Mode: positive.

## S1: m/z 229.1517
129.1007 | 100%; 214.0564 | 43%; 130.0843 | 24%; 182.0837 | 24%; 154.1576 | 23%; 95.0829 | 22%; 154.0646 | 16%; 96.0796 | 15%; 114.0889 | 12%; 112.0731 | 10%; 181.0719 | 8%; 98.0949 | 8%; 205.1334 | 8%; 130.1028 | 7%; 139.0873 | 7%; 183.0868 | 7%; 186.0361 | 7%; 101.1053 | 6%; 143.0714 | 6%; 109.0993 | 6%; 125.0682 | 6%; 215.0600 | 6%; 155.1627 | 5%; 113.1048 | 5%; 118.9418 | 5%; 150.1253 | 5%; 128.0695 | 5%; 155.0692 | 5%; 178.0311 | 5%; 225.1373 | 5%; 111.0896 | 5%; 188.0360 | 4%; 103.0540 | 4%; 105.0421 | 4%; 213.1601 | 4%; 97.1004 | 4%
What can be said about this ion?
Best ion formula, uncertain: C11H21N2O3+. A better scan would help confirm this. It comes off at 334 s.
Peaks:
- 95.0829: C7H11+ (loss of C4H10N2O3)
- 96.0796: C6H10N+ (loss of C5H11NO3)
- 97.1004: C7H13+ (loss of C4H8N2O3)
- 98.0949: C6H12N+ (loss of C5H9NO3)
- 101.1053: C5H13N2+ (loss of C6H8O3)
- 103.0540: C8H7+ (loss of C3H14N2O3)
- 105.0421: C6H5N2+ (loss of C5H16O3)
- 109.0993: C8H13+ (loss of C3H8N2O3)
- 111.0896: C6H11N2+ (loss of C5H10O3)
- 112.0731: C6H10NO+ (loss of C5H11NO2)
- 113.1048: C6H13N2+ (loss of C5H8O3)
- 114.0889: C6H12NO+ (loss of C5H9NO2)
- 125.0682: C6H9N2O+ (loss of C5H12O2)
- 128.0695: C6H10NO2+ (loss of C5H11NO)
- 129.1007: C6H13N2O+ (loss of C5H8O2)
- 130.0843: C6H12NO2+ (loss of C5H9NO)
- 150.1253: C10H16N+ (loss of CH5NO3)
- 154.1576: C10H20N+ (loss of CHNO3)

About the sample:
Sample origin: Xenorhabdus
Mass spectrometer: impact
Preparation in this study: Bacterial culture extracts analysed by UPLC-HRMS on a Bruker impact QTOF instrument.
Study: Xenorhabdus Photorhabdus GoetheUni
